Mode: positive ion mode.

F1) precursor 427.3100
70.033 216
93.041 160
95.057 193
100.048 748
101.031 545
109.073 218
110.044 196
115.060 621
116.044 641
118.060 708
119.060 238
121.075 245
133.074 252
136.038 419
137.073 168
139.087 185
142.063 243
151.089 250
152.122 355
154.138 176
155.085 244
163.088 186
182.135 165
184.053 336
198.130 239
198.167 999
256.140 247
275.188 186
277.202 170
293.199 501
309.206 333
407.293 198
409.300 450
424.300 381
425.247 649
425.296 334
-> Low-mass fragments fit 155.085 C12H11+, 139.087 C7H11N2O+, 119.060 C7H7N2+. No confident formula. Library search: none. RT 3.7 min.

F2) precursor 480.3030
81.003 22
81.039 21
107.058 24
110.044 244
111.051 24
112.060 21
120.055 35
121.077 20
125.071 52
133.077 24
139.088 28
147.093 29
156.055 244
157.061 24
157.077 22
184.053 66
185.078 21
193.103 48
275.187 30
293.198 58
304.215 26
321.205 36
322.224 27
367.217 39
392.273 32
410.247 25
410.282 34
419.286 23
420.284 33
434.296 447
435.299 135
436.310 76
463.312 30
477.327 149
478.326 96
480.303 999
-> Precursor loses CH2O2 to 434.296. Low-mass fragments fit 120.055 C6H6N3+. No confident formula. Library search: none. RT 3.8 min.

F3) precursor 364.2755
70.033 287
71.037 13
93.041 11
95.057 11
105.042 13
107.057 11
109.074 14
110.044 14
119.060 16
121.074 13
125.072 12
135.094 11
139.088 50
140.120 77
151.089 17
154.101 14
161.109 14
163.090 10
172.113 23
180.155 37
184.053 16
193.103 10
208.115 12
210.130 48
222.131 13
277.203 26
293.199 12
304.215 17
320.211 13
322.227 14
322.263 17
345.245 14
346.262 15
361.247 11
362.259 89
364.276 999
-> Low-mass fragments fit 172.113 C12H14N+, 119.060 C7H7N2+. No confident formula. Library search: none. RT 3.8 min.

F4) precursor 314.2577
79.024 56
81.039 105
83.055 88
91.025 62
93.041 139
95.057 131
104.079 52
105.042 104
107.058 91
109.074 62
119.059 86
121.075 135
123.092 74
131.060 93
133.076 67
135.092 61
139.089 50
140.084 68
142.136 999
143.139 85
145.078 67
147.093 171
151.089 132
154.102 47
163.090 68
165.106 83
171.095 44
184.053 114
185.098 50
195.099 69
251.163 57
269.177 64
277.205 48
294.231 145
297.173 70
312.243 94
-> Low-mass fragments fit 133.076 C8H9N2+, 131.060 C8H7N2+, 123.092 C7H11N2+, 121.075 C7H9N2+. No confident formula. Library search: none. RT 3.9 min.

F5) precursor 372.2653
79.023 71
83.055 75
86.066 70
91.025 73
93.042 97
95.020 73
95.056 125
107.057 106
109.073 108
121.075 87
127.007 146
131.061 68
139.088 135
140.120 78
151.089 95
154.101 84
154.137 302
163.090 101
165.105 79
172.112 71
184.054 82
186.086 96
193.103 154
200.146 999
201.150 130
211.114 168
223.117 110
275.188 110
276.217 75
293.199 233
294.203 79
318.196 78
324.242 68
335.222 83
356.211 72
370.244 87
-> Low-mass fragments fit 172.112 C12H14N+. No confident formula. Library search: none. RT 3.9 min.

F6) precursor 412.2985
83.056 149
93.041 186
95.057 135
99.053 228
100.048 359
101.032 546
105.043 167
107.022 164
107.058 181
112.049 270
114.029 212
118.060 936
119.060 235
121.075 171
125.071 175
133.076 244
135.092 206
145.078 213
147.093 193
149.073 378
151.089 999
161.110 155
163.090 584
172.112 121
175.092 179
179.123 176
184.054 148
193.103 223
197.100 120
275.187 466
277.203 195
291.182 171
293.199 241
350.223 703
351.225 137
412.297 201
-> Low-mass fragments fit 172.112 C12H14N+, 133.076 C8H9N2+, 119.060 C7H7N2+. No confident formula. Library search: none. RT 3.9 min.

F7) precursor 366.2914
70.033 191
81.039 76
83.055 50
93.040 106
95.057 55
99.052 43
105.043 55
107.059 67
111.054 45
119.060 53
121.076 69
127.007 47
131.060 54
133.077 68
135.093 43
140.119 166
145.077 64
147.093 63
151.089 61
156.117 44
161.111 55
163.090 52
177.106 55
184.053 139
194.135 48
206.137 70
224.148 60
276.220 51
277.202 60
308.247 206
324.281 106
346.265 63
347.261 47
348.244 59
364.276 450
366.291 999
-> Precursor loses C2H2O to 324.281. Low-mass fragments fit 131.060 C8H7N2+, 121.076 C7H9N2+, 119.060 C7H7N2+. No confident formula. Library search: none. RT 4.0 min.

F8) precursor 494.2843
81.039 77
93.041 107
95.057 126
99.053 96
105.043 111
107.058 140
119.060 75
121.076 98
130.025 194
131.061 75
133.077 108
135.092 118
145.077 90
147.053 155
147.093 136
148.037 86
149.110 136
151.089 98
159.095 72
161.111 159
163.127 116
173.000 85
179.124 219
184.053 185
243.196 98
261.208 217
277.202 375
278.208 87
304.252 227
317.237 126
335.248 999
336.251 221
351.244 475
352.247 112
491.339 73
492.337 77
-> Low-mass fragments fit 121.076 C7H9N2+, 119.060 C7H7N2+. No confident formula. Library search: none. RT 4.2 min.

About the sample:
Study organism: Several mushrooms species
MS platform: impact HD
Material: mushroom fruiting body tissue
Setting: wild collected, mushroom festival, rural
Extract: methanol
Dataset: Mount Pisgah Mushrooms 2019 Samples
